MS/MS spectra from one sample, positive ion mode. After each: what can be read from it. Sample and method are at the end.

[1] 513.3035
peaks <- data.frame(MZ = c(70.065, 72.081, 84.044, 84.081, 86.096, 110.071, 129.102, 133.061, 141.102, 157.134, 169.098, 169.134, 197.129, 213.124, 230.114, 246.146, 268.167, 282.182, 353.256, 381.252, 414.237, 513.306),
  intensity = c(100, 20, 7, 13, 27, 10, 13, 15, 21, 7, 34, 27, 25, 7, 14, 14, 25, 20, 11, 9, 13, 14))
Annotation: Tentative composition C23H41N6O7+. Observed at 3.0 min.
Assigned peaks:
70.065 C4H8N+
72.081 C4H10N+
84.044 C4H6NO+
84.081 C5H10N+
86.096 C5H12N+
110.071 C5H8N3+
129.102 C6H13N2O+
133.061 C4H9N2O3+
141.102 C7H13N2O+
157.134 C8H17N2O+
169.098 C8H13N2O2+
169.134 C9H17N2O+
197.129 C10H17N2O2+
213.124 C10H17N2O3+
230.114 C9H16N3O4+
246.146 C10H20N3O4+
513.306 C23H41N6O7+ precursor

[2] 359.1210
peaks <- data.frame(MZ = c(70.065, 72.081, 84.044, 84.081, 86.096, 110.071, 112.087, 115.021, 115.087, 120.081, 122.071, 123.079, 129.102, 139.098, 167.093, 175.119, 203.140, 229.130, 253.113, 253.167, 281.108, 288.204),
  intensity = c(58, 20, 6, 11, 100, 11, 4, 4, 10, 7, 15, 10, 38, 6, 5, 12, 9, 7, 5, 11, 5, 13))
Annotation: By mass alone: 139.098 C6H11N4+, 129.102 C6H13N2O+, 122.071 C6H8N3+, 120.081 C8H10N+, 115.087 C5H11N2O+, 110.071 C5H8N3+, 86.096 C5H12N+, 84.081 C5H10N+, 84.044 C4H6NO+, 72.081 C4H10N+, 70.065 C4H8N+. Often a marker: 86.096 (leucine or isoleucine immonium), 70.065 (proline immonium); isomers are possible. Formula candidates: C13H19N4O8+ (score 0.15, explains 88%). Observed at 3.0 min.

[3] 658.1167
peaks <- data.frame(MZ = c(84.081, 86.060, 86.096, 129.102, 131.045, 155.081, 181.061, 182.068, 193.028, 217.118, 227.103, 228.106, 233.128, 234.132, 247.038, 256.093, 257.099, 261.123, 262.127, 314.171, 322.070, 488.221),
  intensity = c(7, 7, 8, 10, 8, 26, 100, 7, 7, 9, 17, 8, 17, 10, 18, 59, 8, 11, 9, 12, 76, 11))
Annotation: By mass alone: 155.081 C7H11N2O2+, 129.102 C6H13N2O+, 86.096 C5H12N+, 86.060 C4H8NO+, 84.081 C5H10N+. Observed at 3.0 min.

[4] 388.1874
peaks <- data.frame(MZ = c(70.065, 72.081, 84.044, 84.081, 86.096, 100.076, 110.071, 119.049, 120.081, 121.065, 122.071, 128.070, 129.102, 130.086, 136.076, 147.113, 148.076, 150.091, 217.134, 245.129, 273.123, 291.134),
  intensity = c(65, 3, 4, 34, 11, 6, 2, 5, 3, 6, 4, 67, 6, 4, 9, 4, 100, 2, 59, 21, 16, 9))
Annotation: Tentative composition C20H26N3O5+. Likely class: Carboxylic acids and derivatives. Observed at 3.0 min.
Assigned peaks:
70.065 C4H8N+
84.044 C4H6NO+
84.081 C5H10N+
86.096 C5H12N+
100.076 C5H10NO+
119.049 C8H7O+
121.065 C8H9O+
128.070 C6H10NO2+
129.102 C6H13N2O+
136.076 C8H10NO+
148.076 C9H10NO+
217.134 C13H17N2O+
245.129 C14H17N2O2+
273.123 C15H17N2O3+
291.134 C15H19N2O4+ (C5H7NO lost)

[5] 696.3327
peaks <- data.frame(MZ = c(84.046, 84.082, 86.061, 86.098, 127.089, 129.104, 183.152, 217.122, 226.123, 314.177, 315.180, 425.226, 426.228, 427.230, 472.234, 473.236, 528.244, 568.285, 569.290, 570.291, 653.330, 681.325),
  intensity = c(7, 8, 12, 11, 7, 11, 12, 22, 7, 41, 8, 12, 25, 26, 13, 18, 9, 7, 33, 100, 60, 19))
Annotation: Ion C32H47N7NaO9+, likely [M+Na]+ of C32H47N7O9; structure open. This scan alone may not settle the call. Observed at 3.0 min.
Possible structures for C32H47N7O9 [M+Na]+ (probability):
CC(N)C(=O)NC(C(=O)N1CCCC1C(=O)NC(Cc1ccc(O)cc1)C(=O)N1CCCC1C(=O)NC(CCC(N)=O)C(=O)O)C(C)C, p=35%
CC(=O)NCCCCC(N)C(=O)N1CCCC1C(=O)NC(Cc1ccc(O)cc1)C(=O)N1CCCC1C(=O)NC(CCC(N)=O)C(=O)O (in silico), p=4%
other, p=61%
Assigned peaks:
217.122 C14H17O2+
226.123 C15H16NO+
314.177 C8H24N7O6+
568.285 C26H39N7NaO6+
569.290 C23H42N6NaO9+

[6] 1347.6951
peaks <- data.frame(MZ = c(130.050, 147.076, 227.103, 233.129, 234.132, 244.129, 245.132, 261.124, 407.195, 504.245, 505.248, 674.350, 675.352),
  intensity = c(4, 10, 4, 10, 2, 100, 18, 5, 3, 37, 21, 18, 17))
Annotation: Tentative composition C64H95N14O18+. Observed at 3.0 min.
Possible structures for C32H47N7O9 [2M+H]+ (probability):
CC(N)C(=O)NC(C(=O)N1CCCC1C(=O)NC(Cc1ccc(O)cc1)C(=O)N1CCCC1C(=O)NC(CCC(N)=O)C(=O)O)C(C)C, p=30%
CCC(C)C(NC(=O)CN)C(=O)N1CCCC1C(=O)NC(Cc1ccc(O)cc1)C(=O)N1CCCC1C(=O)NC(CCC(N)=O)C(=O)O (in silico), p=6%
other, p=64%
Assigned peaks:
147.076 C5H11N2O3+
227.103 C10H15N2O4+
233.129 C13H17N2O2+
244.129 C10H18N3O4+
261.124 C14H17N2O3+

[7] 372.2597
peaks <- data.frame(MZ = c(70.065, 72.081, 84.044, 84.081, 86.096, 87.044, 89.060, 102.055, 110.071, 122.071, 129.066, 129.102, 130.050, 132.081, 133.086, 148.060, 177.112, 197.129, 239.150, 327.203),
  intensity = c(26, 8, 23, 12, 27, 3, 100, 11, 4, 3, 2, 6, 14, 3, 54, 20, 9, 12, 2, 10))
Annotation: Tentative composition C16H38NO8+. Likely class: Organooxygen compounds. Observed at 3.0 min.
Assigned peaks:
89.060 C4H9O2+
177.112 C8H17O4+
327.203 C14H31O8+ (C2H7N lost)

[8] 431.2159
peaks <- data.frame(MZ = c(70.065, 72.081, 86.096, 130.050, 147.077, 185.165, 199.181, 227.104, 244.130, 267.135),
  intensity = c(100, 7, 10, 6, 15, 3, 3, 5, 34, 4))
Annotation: Tentative composition C18H31N4O8+. This ion alone may not settle the call. Observed at 3.0 min.
Assigned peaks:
70.065 C4H8N+
72.081 C4H10N+
86.096 C5H12N+
130.050 C5H8NO3+
147.077 C5H11N2O3+
227.104 C10H15N2O4+
244.130 C10H18N3O4+
267.135 C13H19N2O4+

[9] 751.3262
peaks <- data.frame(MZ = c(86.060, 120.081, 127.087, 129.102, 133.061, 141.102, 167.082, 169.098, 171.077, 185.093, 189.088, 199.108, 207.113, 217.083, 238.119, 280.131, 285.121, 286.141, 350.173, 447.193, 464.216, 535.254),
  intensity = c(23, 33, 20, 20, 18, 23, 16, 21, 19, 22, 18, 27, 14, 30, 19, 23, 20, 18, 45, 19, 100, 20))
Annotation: By mass alone: 171.077 C7H11N2O3+, 169.098 C8H13N2O2+, 141.102 C7H13N2O+, 129.102 C6H13N2O+, 127.087 C6H11N2O+, 120.081 C8H10N+, 86.060 C4H8NO+. Often a marker: 120.081 (phenylalanine immonium); isomers are possible. Observed at 3.0 min.

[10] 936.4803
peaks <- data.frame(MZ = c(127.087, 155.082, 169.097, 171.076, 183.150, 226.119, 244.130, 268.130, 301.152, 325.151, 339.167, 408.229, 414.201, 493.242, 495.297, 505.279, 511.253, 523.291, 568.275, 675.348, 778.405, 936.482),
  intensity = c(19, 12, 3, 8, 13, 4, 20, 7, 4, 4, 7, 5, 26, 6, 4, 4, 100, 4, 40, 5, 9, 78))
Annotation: By mass alone: 171.076 C7H11N2O3+, 155.082 C7H11N2O2+, 127.087 C6H11N2O+. Observed at 3.0 min.

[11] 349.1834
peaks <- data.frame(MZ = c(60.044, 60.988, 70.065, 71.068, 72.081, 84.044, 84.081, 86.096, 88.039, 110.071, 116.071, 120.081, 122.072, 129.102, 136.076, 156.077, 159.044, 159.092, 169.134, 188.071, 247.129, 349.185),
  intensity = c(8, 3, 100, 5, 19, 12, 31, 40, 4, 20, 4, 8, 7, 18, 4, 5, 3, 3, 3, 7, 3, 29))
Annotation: By mass alone: 129.102 C6H13N2O+, 120.081 C8H10N+, 110.071 C5H8N3+, 86.096 C5H12N+, 84.081 C5H10N+, 84.044 C4H6NO+, 72.081 C4H10N+, 70.065 C4H8N+, 60.044 C2H6NO+. Often a marker: 110.071 (histidine immonium), 86.096 (leucine or isoleucine immonium), 84.081 (lysine or pipecolate immonium); isomers are possible. Formula candidates: C12H25N6O6+ (score 0.27, explains 97%). Observed at 3.0 min.

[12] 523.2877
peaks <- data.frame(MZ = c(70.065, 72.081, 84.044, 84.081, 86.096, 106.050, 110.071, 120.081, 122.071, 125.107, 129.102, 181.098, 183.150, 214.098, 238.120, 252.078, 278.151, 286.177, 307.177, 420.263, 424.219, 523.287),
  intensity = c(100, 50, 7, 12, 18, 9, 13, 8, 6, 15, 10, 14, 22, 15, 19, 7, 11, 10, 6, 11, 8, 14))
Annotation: Tentative composition C24H39N6O7+. This ion alone may not settle the call. Observed at 3.1 min.
Assigned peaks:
70.065 C4H8N+
72.081 C4H10N+
84.044 C4H6NO+
84.081 C5H10N+
86.096 C5H12N+
106.050 C3H8NO3+
110.071 C5H8N3+
120.081 C8H10N+
122.071 C6H8N3+
125.107 C7H13N2+
129.102 C6H13N2O+
181.098 C9H13N2O2+
183.150 C10H19N2O+
214.098 C12H12N3O+
238.120 C11H16N3O3+
278.151 C14H20N3O3+
307.177 C15H23N4O3+
424.219 C19H30N5O6+ (C5H9NO lost)
523.287 C24H39N6O7+ precursor

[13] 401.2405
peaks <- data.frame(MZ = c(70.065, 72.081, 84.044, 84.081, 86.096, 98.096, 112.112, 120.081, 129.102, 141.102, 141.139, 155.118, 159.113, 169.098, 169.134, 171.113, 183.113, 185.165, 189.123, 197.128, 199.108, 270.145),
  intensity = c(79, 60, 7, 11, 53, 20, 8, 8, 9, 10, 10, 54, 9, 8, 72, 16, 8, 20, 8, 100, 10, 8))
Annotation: Ion C18H33N4O6+, likely [M+H]+ of C18H32N4O6; structure open. Observed at 3.1 min.
Assigned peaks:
70.065 C4H8N+
72.081 C4H10N+
84.044 C4H6NO+
84.081 C5H10N+
86.096 C5H12N+
98.096 C6H12N+
112.112 C7H14N+
120.081 C8H10N+
129.102 C6H13N2O+
141.102 C7H13N2O+
141.139 C8H17N2+
155.118 C8H15N2O+
159.113 C7H15N2O2+
169.098 C8H13N2O2+
169.134 C9H17N2O+
171.113 C8H15N2O2+
183.113 C9H15N2O2+
185.165 C10H21N2O+
189.123 C8H17N2O3+
197.128 C10H17N2O2+
199.108 C9H15N2O3+
270.145 C12H20N3O4+

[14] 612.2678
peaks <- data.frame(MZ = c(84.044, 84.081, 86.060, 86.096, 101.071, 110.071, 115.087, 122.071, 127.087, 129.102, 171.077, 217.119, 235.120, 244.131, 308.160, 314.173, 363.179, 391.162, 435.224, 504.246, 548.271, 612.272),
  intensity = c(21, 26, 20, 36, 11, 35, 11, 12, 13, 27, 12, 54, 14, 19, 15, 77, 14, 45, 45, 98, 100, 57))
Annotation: By mass alone: 171.077 C7H11N2O3+, 129.102 C6H13N2O+, 127.087 C6H11N2O+, 122.071 C6H8N3+, 115.087 C5H11N2O+, 110.071 C5H8N3+, 101.071 C4H9N2O+, 86.096 C5H12N+, 86.060 C4H8NO+, 84.081 C5H10N+, 84.044 C4H6NO+. Often a marker: 110.071 (histidine immonium), 86.096 (leucine or isoleucine immonium), 84.081 (lysine or pipecolate immonium); isomers are possible. Observed at 3.1 min.

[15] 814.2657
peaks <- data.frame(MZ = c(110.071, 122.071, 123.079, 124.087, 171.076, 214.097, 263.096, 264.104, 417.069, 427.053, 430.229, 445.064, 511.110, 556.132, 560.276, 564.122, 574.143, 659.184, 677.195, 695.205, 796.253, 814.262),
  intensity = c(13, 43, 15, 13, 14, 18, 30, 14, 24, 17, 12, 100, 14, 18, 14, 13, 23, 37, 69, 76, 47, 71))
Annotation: Mass differences fit H2O to 796.253. By mass alone: 171.076 C7H11N2O3+, 124.087 C6H10N3+, 122.071 C6H8N3+, 110.071 C5H8N3+. Observed at 3.1 min.

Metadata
Source: Escherichia coli
Instrument: Orbitrap ID-X
Study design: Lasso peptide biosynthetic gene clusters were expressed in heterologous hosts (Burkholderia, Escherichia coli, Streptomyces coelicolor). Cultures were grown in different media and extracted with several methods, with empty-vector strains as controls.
Extract: XAD resin
Method: Orbitrap ID-X LC-MS/MS
Project: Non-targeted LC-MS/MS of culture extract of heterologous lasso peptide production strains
